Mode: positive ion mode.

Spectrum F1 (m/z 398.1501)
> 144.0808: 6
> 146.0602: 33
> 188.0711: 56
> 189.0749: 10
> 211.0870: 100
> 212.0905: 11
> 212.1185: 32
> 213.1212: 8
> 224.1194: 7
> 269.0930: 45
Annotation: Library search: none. Tentative formulas, best first: C19H23F3N3OS+ 0.62. The first would be C19H22F3N3OS as [M+H]+. Assuming C19H23F3N3OS+: peaks explained: 212.1185 C13H14N3+, 211.0870 C13H11N2O+, 188.0711 C6H13F3NS+, 146.0602 C9H8NO+, 144.0808 C10H10N+. Elutes at 702 s.

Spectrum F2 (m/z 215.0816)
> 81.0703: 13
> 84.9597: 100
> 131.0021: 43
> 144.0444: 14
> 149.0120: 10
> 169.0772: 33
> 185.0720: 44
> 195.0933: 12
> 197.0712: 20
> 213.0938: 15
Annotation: The ion is C12H11N2O2+. This scan alone may not settle the call. Some main peaks are unassigned, so the spectrum may be mixed. Elutes at 703 s.

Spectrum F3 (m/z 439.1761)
> 181.0757: 2
> 183.0922: 8 [C12H11N2+]
> 185.1074: 3
> 211.0871: 100 [C13H11N2O+]
> 212.0908: 16
> 215.0824: 3
> 225.1023: 12 [C14H13N2O+]
> 227.0821: 6 [C13H11N2O2+]
> 229.0976: 69 [C13H13N2O2+]
> 230.1006: 9
Annotation: Likely formula C26H22N4O3 ([M+H]+, ion C26H23N4O3+). Elutes at 712 s.

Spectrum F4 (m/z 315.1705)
> 70.0285: 6 [C3H4NO+]
> 126.0913: 16 [C7H12NO+]
> 130.0656: 12 [C9H8N+]
> 144.0815: 100 [C10H10N+]
> 145.0852: 9
> 172.0975: 16 [C8H14NO3+]
> 188.0708: 12 [C11H10NO2+]
> 269.1084: 30
> 296.1187: 56
> 297.1224: 17
Annotation: Likely formula C18H22N2O3 ([M+H]+, ion C18H23N2O3+). Likely class: Indoles and derivatives. Elutes at 715 s.

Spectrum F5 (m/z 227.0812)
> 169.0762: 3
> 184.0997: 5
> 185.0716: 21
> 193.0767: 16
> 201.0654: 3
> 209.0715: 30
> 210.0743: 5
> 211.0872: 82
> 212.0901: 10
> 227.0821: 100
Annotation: Likely formula C13H10N2O2 ([M+H]+, ion C13H11N2O2+). Elutes at 719 s.

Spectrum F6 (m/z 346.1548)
> 130.0652: 4 [C9H8N+]
> 169.0764: 10 [C11H9N2+]
> 203.0822: 5 [C11H11N2O2+]
> 215.0820: 100 [C12H11N2O2+]
> 216.0853: 13
> 269.1074: 10 [C19H13N2+ (loss of C2H7NO2)]
> 270.1132: 3
> 283.1235: 19 [C20H15N2+ (loss of CH5NO2)]
> 284.1263: 6
> 285.1386: 7 [C20H17N2+ (loss of CH3NO2)]
Annotation: [M+H]+ of C21H19N3O2; best candidate, uncertain: O=C(O)C1Cc2c([nH]c3ccccc23)C(Cc2c[nH]c3ccccc23)N1. Likely class: Harmala alkaloids. Elutes at 724 s.
Structure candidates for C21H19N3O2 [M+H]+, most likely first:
- O=C(O)C1Cc2c([nH]c3ccccc23)C(Cc2c[nH]c3ccccc23)N1: 0.62
- O=C(O)C1Cc2c([nH]c3ccccc23)C(Cc2cc3ccccc3[nH]2)N1: 0.04
- something else: 0.34

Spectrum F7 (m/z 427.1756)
> 169.0769: 3
> 188.0723: 2
> 195.0924: 22 [C13H11N2+]
> 196.0947: 3
> 211.0876: 5 [C13H11N2O+]
> 213.1027: 33 [C13H13N2O+]
> 214.1052: 4
> 215.0821: 100 [C12H11N2O2+]
> 216.0852: 13
> 352.1437: 2
Annotation: Likely formula C25H22N4O3 ([M+H]+, ion C25H23N4O3+). Elutes at 725 s.

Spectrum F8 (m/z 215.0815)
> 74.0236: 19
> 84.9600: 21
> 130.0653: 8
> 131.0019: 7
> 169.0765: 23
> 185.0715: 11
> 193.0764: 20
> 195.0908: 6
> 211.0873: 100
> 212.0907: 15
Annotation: Ion formula probably C12H11N2O2+. Some main peaks are unassigned, so the spectrum may be mixed. Elutes at 726 s.

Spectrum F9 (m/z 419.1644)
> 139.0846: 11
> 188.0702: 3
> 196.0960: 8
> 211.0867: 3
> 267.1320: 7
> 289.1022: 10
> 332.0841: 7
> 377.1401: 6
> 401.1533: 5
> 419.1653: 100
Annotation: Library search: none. Formula: undetermined. Elutes at 731 s.

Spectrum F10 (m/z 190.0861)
> 110.0088: 2
> 112.9917: 2
> 128.0185: 2
> 130.0653: 13 [C9H8N+ (loss of C2H4O2)]
> 131.0023: 3
> 144.0810: 2
> 162.0554: 2
> 172.0761: 100 [C11H10NO+ (loss of H2O)]
> 173.0793: 10
> 190.0863: 4 [C11H12NO2+ precursor]
Annotation: Ion formula probably C11H12NO2+. The call may need more than this one scan. Elutes at 739 s.

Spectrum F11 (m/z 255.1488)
> 93.0576: 10 [C6H7N+•]
> 130.0656: 6 [C9H8N+]
> 184.1001: 10
> 185.1077: 6 [C12H13N2+ (loss of C4H6O)]
> 212.0954: 14 [C13H12N2O+•]
> 213.1024: 100 [C13H13N2O+ (loss of C3H6)]
> 214.1055: 17
> 227.0816: 8
> 239.0819: 7
> 239.1184: 8 [C15H15N2O+ (loss of CH4)]
Annotation: Likely formula C16H18N2O ([M+H]+, ion C16H19N2O+). Elutes at 744 s.

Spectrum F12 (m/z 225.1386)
> 84.9597: 2
> 169.0764: 2 [C11H9N2+ (loss of C4H8)]
> 181.0770: 2 [C12H9N2+ (loss of C3H8)]
> 182.0842: 23 [C12H10N2+•]
> 183.0889: 4
> 185.0712: 3
> 193.0766: 2
> 210.0798: 2
> 211.0872: 10
> 225.1390: 100 [C15H17N2+ precursor]
Annotation: Likely formula C15H16N2 ([M+H]+, ion C15H17N2+). Elutes at 763 s.
Structure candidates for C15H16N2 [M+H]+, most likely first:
- 1-butyl-9H-pyrido[3,4-b]indole, CCCCc1nccc2c1[nH]c1ccccc12: 0.11
- 1-(2-methylpropyl)-9H-pyrido[3,4-b]indole, CC(C)Cc1nccc2c1[nH]c1ccccc12: 0.10
- Marinoquinoline B, CC(C)Cc1nc2ccccc2c2cc[nH]c12: 0.03
- something else: 0.76

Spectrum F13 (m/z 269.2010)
> 198.1855: 5
> 211.1234: 46 [C14H15N2+ (loss of C4H10)]
> 212.0947: 4
> 212.1270: 6
> 226.1471: 100 [C15H18N2+•]
> 227.0818: 4
> 227.1185: 9
> 227.1505: 16
> 240.0896: 4
> 255.1138: 6
Annotation: Ion formula probably C18H25N2+. The call may need more than this one scan. Elutes at 774 s.
Structure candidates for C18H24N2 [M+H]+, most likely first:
- 6PPD, CC(C)CC(C)Nc1ccc(Nc2ccccc2)cc1: 0.36
- N-(4-Methylpentan-2-yl)-N-phenylbenzene-1,4-diamine, CC(C)CC(C)N(c1ccccc1)c1ccc(N)cc1: 0.04
- something else: 0.60

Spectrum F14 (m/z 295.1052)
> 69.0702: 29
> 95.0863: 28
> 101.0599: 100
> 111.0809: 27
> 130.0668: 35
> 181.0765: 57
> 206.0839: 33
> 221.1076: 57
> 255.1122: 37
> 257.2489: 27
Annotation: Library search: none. Formula: undetermined. Fragments with one fitting formula: 111.0809 C7H11O+, 101.0599 C5H9O2+, 95.0863 C7H11+, 69.0702 C5H9+. Elutes at 776 s.

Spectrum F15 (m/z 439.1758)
> 183.0920: 17 [C12H11N2+]
> 184.0956: 2
> 185.1073: 9 [C12H13N2+]
> 211.0870: 100 [C13H11N2O+]
> 212.0905: 16
> 225.1027: 10 [C14H13N2O+]
> 227.0820: 23 [C13H11N2O2+]
> 228.0851: 2
> 229.0975: 92 [C13H13N2O2+]
> 230.1007: 15
Annotation: Likely formula C26H22N4O3 ([M+H]+, ion C26H23N4O3+). Elutes at 780 s.

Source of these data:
Organism or sample type: Pseudomonas fluorescens
Mass spectrometer: maXis
Preparation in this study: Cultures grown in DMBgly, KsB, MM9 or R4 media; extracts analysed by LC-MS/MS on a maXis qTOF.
Strain: Pf0-1 LK194 Gac+
Medium: DMBgly
Dataset: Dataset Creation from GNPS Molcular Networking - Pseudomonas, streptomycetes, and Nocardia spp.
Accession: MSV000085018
